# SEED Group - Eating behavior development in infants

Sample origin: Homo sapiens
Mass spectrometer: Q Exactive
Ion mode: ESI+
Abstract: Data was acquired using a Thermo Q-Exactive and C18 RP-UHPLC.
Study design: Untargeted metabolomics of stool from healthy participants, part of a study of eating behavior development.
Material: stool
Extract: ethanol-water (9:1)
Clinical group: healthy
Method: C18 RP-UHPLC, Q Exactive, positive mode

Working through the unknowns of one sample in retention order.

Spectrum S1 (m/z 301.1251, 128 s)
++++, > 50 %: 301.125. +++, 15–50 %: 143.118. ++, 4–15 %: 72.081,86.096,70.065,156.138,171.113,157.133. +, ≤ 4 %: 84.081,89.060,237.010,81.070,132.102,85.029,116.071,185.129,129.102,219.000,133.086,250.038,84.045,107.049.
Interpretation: Ranked ion formulas (unconfirmed): C10H17N6O5+, score 0.09. Small ions: 86.096 C5H12N+, 72.081 C4H10N+, 70.065 C4H8N+.

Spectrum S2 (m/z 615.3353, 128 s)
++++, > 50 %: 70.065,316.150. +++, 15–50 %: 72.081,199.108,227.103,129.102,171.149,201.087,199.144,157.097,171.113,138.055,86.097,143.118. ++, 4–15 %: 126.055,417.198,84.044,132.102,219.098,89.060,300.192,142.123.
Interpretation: Ranked ion formulas (unconfirmed): C27H47N6O10+, score 0.12. Small ions: 129.102 C6H13N2O+, 72.081 C4H10N+, 70.065 C4H8N+.

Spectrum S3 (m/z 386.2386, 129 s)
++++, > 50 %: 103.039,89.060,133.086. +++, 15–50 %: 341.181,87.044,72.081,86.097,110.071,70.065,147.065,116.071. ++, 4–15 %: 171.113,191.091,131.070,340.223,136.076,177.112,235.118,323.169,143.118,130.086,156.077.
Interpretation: Ranked ion formulas (unconfirmed): C16H36NO9+, score 0.24. Neutral losses: C2H7N to 341.181. Small ions: 103.039 C4H7O3+, 89.060 C4H9O2+, 87.044 C4H7O2+.

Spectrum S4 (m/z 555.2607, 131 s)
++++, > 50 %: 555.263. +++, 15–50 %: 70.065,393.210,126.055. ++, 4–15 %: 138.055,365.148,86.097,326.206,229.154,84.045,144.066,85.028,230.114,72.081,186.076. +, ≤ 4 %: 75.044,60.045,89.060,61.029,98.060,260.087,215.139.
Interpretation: Neutral losses: C6H10O5 to 393.210. Small ions: 138.055 C7H8NO2+, 126.055 C6H8NO2+, 70.065 C4H8N+.

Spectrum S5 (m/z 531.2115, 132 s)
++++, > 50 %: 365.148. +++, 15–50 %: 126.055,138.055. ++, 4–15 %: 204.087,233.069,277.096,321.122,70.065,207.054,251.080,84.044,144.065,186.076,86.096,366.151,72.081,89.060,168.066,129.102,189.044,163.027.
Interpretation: Ranked ion formulas (unconfirmed): C22H35N4O9S+, score 0.11. Small ions: 138.055 C7H8NO2+, 126.055 C6H8NO2+, 70.065 C4H8N+.

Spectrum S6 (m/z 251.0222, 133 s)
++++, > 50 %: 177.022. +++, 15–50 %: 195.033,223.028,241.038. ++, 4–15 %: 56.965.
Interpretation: Probably not a sample metabolite as such: calcium adduct ion, CaC10H11O5+. Confidence 0.95.

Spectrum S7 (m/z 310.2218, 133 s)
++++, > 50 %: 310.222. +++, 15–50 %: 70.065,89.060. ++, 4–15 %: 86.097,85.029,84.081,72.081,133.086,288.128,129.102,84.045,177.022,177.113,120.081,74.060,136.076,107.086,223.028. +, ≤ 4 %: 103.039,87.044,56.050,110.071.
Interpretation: Best ion formula, uncertain: C14H32NO6+. A better scan would help confirm this. Confidence 0.71.

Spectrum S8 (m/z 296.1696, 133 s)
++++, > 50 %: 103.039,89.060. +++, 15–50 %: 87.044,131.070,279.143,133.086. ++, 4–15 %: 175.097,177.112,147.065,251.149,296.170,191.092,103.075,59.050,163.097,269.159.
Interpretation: [M+NH4]+ of C12H22O7; best candidate, uncertain: 1,4,7,10,13,16-hexaoxacyclooctadecan-2-one, O=C1COCCOCCOCCOCCOCCO1. Confidence 0.66.
Ranked candidates for C12H22O7 [M+NH4]+: 0.66 1,4,7,10,13,16-hexaoxacyclooctadecan-2-one, O=C1COCCOCCOCCOCCOCCO1 | 0.34 other

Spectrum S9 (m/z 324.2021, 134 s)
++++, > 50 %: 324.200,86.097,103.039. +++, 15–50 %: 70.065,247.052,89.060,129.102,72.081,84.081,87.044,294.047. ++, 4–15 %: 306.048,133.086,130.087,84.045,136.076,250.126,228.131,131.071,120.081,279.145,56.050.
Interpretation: Ranked ion formulas (unconfirmed): C14H30NO7+, score 0.20. Neutral losses: C2H7N to 279.145. Small ions: 103.039 C4H7O3+, 86.097 C5H12N+, 70.065 C4H8N+.

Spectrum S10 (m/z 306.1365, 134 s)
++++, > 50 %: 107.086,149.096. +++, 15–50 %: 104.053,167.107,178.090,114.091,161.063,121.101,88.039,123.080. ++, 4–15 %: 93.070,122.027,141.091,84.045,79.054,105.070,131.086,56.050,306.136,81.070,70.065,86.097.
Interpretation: Ion C13H24NO5S+, likely [M+H]+ of C13H23NO5S; structure open. A better scan would help confirm this. Confidence 0.72.

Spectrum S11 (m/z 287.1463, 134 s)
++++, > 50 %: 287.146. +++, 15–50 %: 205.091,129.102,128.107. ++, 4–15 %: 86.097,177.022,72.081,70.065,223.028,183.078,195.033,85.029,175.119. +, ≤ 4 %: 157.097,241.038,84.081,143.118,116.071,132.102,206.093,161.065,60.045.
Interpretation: Small ions: 129.102 C6H13N2O+, 128.107 C7H14NO+, 86.097 C5H12N+.

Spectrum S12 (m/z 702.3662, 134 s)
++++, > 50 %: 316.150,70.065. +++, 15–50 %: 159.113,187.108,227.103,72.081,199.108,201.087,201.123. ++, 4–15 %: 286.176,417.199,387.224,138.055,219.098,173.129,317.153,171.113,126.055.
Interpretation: Best ion formula, uncertain: C30H52N7O12+. Confidence 0.63.

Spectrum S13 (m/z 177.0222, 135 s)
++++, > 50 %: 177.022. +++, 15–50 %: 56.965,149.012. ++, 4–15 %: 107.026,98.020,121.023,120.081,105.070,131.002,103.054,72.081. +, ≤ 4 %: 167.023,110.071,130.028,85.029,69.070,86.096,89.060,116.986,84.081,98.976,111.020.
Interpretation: Small ions: 89.060 C4H9O2+, 85.029 C4H5O2+, 69.070 C5H9+.

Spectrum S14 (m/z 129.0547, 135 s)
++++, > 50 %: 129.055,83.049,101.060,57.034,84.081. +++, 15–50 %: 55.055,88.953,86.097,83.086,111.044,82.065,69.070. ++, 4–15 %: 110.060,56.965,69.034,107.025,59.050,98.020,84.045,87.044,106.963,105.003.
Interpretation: Neutral losses: H2O to 111.044, CO to 101.060, CH2O2 to 83.049, C2H2O3 to 55.055. Small ions: 101.060 C5H9O2+, 83.049 C5H7O+, 57.034 C3H5O+.

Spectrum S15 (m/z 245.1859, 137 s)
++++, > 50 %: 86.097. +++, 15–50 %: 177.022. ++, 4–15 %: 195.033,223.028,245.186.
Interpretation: Tentatively Leucylleucine, CC(C)CC(N)C(=O)NC(CC(C)C)C(=O)O or a related isomer (C12H24N2O3, [M+H]+). Class: Carboxylic acids and derivatives. Confidence 0.52.

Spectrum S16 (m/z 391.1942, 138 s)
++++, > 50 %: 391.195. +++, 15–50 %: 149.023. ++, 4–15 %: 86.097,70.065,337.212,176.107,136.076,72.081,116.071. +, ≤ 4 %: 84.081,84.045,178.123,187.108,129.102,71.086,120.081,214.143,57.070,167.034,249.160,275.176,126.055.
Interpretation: Small ions: 136.076 C8H10NO+, 86.097 C5H12N+, 70.065 C4H8N+.

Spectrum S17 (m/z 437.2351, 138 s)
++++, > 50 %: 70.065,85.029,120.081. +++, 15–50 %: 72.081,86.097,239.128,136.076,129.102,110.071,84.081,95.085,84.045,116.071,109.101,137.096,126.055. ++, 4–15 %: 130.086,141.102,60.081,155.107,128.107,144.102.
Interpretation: Ranked ion formulas (unconfirmed): C16H33N6O8+, score 0.15. Small ions: 120.081 C8H10N+, 85.029 C4H5O2+, 70.065 C4H8N+.

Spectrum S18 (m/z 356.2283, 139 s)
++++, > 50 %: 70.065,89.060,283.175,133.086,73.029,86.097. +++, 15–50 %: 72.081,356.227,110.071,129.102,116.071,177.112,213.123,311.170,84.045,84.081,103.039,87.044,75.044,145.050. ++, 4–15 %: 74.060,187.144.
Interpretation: Best ion formula, uncertain: C15H34NO8+. This ion alone may not settle the call. Confidence 0.88.

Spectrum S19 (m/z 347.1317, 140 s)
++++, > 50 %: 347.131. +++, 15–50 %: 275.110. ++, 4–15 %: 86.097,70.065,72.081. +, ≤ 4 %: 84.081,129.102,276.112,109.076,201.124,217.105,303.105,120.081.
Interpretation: Small ions: 86.097 C5H12N+, 72.081 C4H10N+, 70.065 C4H8N+.

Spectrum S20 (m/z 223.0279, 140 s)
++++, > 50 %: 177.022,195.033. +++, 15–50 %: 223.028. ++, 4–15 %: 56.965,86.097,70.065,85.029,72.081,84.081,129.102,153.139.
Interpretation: Probably not a sample metabolite as such: calcium adduct ion, CaC9H11O4+. Confidence 0.56.

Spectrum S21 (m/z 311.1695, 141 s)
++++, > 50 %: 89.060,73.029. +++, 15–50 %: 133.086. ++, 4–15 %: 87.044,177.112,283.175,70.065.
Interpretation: [M+H]+ of C13H26O8; best candidate, uncertain: O=COCCOCCOCCOCCOCCOCCO. Confidence 0.54.
Ranked candidates for C13H26O8 [M+H]+: 0.54 O=COCCOCCOCCOCCOCCOCCO | 0.05 O=C(O)CCOCCOCCOCCOCCOCCO | 0.41 other

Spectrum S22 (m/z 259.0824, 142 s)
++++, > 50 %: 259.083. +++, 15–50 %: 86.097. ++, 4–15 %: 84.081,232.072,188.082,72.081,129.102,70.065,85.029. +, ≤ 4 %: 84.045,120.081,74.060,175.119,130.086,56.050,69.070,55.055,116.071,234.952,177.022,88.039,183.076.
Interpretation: Best ion formula, uncertain: C12H11N4O3+. A better scan would help confirm this.
